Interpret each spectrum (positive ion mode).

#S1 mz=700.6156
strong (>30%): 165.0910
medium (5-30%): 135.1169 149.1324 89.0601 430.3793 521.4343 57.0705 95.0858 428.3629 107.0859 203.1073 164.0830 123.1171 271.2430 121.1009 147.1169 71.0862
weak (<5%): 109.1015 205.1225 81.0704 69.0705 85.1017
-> By mass alone: 149.1324 C11H17+, 147.1169 C11H15+, 123.1171 C9H15+, 107.0859 C8H11+, 95.0858 C7H11+, 89.0601 C4H9O2+. Commonly read as 89.0601 (polyethylene glycol unit), though other structures fit. RT 11.0 min.

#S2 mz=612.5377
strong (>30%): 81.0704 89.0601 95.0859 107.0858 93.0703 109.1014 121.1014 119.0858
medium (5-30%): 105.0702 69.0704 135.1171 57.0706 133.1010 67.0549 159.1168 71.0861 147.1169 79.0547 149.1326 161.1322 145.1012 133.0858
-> By mass alone: 161.1322 C12H17+, 159.1168 C12H15+, 149.1326 C11H17+, 147.1169 C11H15+, 145.1012 C11H13+, 119.0858 C9H11+, 109.1014 C8H13+, 107.0858 C8H11+, 105.0702 C8H9+, 95.0859 C7H11+, 93.0703 C7H9+, 89.0601 C4H9O2+, 81.0704 C6H9+, 79.0547 C6H7+, 71.0861 C5H11+, 69.0704 C5H9+, 67.0549 C5H7+. Commonly read as 89.0601 (polyethylene glycol unit), though other structures fit. RT 9.0 min.

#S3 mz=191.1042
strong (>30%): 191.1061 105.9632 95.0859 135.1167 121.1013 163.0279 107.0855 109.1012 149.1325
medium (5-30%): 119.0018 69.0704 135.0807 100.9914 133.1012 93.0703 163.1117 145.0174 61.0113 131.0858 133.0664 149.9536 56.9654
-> By mass alone: 135.0807 C9H11O+, 109.1012 C8H13+, 107.0855 C8H11+, 95.0859 C7H11+, 93.0703 C7H9+, 69.0704 C5H9+. RT 5.9 min.

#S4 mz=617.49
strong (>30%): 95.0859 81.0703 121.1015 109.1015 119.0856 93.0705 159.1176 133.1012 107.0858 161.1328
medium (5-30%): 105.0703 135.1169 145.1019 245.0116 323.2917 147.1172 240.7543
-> By mass alone: 161.1328 C12H17+, 147.1172 C11H15+, 119.0856 C9H11+, 109.1015 C8H13+, 107.0858 C8H11+, 105.0703 C8H9+, 95.0859 C7H11+, 93.0705 C7H9+, 81.0703 C6H9+. RT 8.4 min.

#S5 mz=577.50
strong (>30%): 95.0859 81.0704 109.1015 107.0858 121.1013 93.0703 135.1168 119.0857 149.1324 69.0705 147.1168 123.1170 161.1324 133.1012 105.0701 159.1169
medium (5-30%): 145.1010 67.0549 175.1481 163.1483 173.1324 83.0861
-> By mass alone: 173.1324 C13H17+, 163.1483 C12H19+, 161.1324 C12H17+, 159.1169 C12H15+, 149.1324 C11H17+, 147.1168 C11H15+, 145.1010 C11H13+, 123.1170 C9H15+, 119.0857 C9H11+, 109.1015 C8H13+, 107.0858 C8H11+, 105.0701 C8H9+, 95.0859 C7H11+, 93.0703 C7H9+, 83.0861 C6H11+, 81.0704 C6H9+, 69.0705 C5H9+, 67.0549 C5H7+. RT 8.2 min.

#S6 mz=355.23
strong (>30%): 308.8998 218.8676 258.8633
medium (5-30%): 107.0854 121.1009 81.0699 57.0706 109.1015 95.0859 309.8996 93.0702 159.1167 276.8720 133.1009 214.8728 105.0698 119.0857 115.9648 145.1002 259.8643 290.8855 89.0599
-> By mass alone: 119.0857 C9H11+, 109.1015 C8H13+, 107.0854 C8H11+, 105.0698 C8H9+, 95.0859 C7H11+, 93.0702 C7H9+, 89.0599 C4H9O2+, 81.0699 C6H9+. RT 6.4 min.

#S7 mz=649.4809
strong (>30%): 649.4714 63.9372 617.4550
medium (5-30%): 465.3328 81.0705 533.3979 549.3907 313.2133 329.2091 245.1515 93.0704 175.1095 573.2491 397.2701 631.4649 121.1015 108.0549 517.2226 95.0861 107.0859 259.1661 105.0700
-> By mass alone: 107.0859 C8H11+, 105.0700 C8H9+, 95.0861 C7H11+, 93.0704 C7H9+, 81.0705 C6H9+. RT 7.4 min.

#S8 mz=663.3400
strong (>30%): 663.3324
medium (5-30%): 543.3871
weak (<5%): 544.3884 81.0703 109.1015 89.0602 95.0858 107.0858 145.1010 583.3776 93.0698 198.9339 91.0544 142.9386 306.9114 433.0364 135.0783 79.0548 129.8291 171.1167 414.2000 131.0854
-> By mass alone: 109.1015 C8H13+, 81.0703 C6H9+. RT 7.1 min.

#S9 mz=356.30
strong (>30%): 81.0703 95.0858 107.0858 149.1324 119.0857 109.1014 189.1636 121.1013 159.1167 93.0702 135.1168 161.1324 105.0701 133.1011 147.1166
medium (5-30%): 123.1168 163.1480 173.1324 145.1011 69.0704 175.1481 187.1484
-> By mass alone: 149.1324 C11H17+, 147.1166 C11H15+, 145.1011 C11H13+, 123.1168 C9H15+, 119.0857 C9H11+, 109.1014 C8H13+, 107.0858 C8H11+, 105.0701 C8H9+, 95.0858 C7H11+, 93.0702 C7H9+, 81.0703 C6H9+, 69.0704 C5H9+. RT 7.2 min.

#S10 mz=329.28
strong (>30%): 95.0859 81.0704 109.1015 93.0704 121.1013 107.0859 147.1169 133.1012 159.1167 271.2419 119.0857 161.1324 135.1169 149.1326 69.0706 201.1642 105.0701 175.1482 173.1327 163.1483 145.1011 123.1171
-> By mass alone: 163.1483 C12H19+, 149.1326 C11H17+, 123.1171 C9H15+, 119.0857 C9H11+, 109.1015 C8H13+, 107.0859 C8H11+, 105.0701 C8H9+, 95.0859 C7H11+, 93.0704 C7H9+, 81.0704 C6H9+. RT 7.5 min.

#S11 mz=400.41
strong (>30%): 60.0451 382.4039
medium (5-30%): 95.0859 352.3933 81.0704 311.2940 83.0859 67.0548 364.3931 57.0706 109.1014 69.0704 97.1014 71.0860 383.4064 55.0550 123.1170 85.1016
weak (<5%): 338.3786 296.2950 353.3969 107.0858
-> By mass alone: 123.1170 C9H15+, 109.1014 C8H13+, 97.1014 C7H13+, 95.0859 C7H11+, 85.1016 C6H13+, 83.0859 C6H11+, 81.0704 C6H9+, 71.0860 C5H11+, 69.0704 C5H9+, 67.0548 C5H7+. RT 7.1 min.

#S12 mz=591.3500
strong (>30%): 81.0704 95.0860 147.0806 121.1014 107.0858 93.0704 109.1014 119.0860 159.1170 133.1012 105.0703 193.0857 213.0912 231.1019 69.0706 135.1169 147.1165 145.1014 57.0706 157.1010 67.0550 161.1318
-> By mass alone: 159.1170 C12H15+, 157.1010 C12H13+, 145.1014 C11H13+, 119.0860 C9H11+, 109.1014 C8H13+, 107.0858 C8H11+, 105.0703 C8H9+, 95.0860 C7H11+, 93.0704 C7H9+, 81.0704 C6H9+. RT 7.3 min.

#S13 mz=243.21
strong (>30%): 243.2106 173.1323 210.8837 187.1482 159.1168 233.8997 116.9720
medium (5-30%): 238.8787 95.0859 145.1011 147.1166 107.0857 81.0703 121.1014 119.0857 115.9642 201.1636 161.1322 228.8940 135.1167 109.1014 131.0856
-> By mass alone: 173.1323 C13H17+, 161.1322 C12H17+, 159.1168 C12H15+, 147.1166 C11H15+, 145.1011 C11H13+, 131.0856 C10H11+, 119.0857 C9H11+, 109.1014 C8H13+, 107.0857 C8H11+, 95.0859 C7H11+, 81.0703 C6H9+. RT 6.9 min.

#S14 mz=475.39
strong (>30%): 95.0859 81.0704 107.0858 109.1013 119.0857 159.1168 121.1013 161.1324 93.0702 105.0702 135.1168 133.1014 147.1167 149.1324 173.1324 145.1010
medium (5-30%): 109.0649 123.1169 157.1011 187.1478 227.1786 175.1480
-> By mass alone: 173.1324 C13H17+, 161.1324 C12H17+, 159.1168 C12H15+, 157.1011 C12H13+, 149.1324 C11H17+, 147.1167 C11H15+, 145.1010 C11H13+, 123.1169 C9H15+, 119.0857 C9H11+, 109.1013 C8H13+, 109.0649 C7H9O+, 107.0858 C8H11+, 105.0702 C8H9+, 95.0859 C7H11+, 93.0702 C7H9+, 81.0704 C6H9+. RT 7.5 min.

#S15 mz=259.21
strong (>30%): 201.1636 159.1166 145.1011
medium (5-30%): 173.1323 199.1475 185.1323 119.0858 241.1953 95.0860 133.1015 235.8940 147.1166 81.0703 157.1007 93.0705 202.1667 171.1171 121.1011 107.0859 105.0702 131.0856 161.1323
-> Unknown. RT 6.6 min.

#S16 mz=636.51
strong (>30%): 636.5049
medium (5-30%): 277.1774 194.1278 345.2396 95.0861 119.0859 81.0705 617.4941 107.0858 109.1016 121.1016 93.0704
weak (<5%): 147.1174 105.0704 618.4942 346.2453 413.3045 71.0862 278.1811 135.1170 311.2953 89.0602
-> By mass alone: 147.1174 C11H15+, 119.0859 C9H11+, 109.1016 C8H13+, 107.0858 C8H11+, 105.0704 C8H9+, 95.0861 C7H11+, 93.0704 C7H9+, 89.0602 C4H9O2+, 81.0705 C6H9+. RT 7.7 min.

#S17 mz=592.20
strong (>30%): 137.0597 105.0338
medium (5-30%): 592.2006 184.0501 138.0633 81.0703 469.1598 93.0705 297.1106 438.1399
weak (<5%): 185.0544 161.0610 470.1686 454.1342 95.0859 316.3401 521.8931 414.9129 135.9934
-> By mass alone: 93.0705 C7H9+, 81.0703 C6H9+. RT 6.2 min.

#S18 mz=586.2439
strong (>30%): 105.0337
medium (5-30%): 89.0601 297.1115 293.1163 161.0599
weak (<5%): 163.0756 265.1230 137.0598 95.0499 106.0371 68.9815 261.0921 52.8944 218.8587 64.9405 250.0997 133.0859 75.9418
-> By mass alone: 89.0601 C4H9O2+. Commonly read as 89.0601 (polyethylene glycol unit), though other structures fit. RT 6.2 min.

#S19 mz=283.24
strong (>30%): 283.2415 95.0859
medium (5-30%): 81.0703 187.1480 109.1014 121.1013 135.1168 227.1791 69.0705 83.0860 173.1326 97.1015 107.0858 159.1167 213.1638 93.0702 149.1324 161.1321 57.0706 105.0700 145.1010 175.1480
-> By mass alone: 159.1167 C12H15+, 149.1324 C11H17+, 145.1010 C11H13+, 109.1014 C8H13+, 107.0858 C8H11+, 105.0700 C8H9+, 97.1015 C7H13+, 95.0859 C7H11+, 93.0702 C7H9+, 83.0860 C6H11+, 81.0703 C6H9+, 69.0705 C5H9+. RT 6.4 min.

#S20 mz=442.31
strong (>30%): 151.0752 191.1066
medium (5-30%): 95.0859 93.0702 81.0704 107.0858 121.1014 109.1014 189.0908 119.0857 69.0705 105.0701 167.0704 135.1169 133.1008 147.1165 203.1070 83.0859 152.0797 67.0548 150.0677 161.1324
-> By mass alone: 161.1324 C12H17+, 119.0857 C9H11+, 109.1014 C8H13+, 107.0858 C8H11+, 105.0701 C8H9+, 95.0859 C7H11+, 93.0702 C7H9+, 83.0859 C6H11+, 81.0704 C6H9+, 69.0705 C5H9+, 67.0548 C5H7+. RT 7.2 min.

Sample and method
Sample origin: Euphorbiaceae
MS platform: Q-Exactive Plus
Preparation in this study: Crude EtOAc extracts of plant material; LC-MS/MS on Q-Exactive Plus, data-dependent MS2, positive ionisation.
Method: Q-Exactive Plus, ddMS2, positive mode
Material: plant crude extract
Setting: New Caledonia
Extract: ethyl acetate
Study: New Caledonian Euphorbiaceae part2
